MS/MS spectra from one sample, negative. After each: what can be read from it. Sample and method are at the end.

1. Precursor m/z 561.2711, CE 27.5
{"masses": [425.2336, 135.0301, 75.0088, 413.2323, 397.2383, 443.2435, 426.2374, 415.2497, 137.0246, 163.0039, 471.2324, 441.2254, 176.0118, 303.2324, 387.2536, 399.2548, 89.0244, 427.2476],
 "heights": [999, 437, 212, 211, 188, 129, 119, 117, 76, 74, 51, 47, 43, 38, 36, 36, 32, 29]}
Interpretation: Tentative composition C30H41O10-. Estimated probability 0.61.
Peak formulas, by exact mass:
m/z 443.2435 C26H35O6-
m/z 425.2336 C26H33O5-
m/z 415.2497 C25H35O5-
m/z 397.2383 C25H33O4-
m/z 137.0246 C7H5O3-
m/z 135.0301 C4H7O5-
m/z 75.0088 C2H3O3-

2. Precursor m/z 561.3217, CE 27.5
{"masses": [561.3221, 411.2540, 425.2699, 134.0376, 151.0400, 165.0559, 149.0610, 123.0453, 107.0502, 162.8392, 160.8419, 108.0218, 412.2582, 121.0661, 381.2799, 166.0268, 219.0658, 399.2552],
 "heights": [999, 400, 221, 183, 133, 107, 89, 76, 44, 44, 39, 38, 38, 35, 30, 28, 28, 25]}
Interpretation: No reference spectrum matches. Formula: undetermined. Low-mass fragments fit 151.0400 C8H7O3-, 123.0453 C7H7O2-, 121.0661 C8H9O-, 107.0502 C7H7O-.

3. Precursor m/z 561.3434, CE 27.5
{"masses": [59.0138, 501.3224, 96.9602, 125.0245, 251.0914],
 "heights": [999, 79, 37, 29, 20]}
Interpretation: Ion C32H49O8-, likely [M-H]- of C32H50O8; structure open. Estimated probability 0.70.
Chance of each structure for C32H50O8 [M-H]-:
16% Hemslecin A, CC(=O)OC(C)(C)CCC(=O)C(C)(O)C1C(O)CC2(C)C3CC=C4C(CC(O)C(O)C4(C)C)C3(C)C(=O)CC12C
84% other
Peak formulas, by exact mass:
m/z 501.3224 C30H45O6-
m/z 59.0138 C2H3O2-

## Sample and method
Organism listed for the study: Syzygium hancei
Instrument: Q Exactive
Data set: Reference metabolome of Syzygium hancei, several tissues, redundant spectra removed
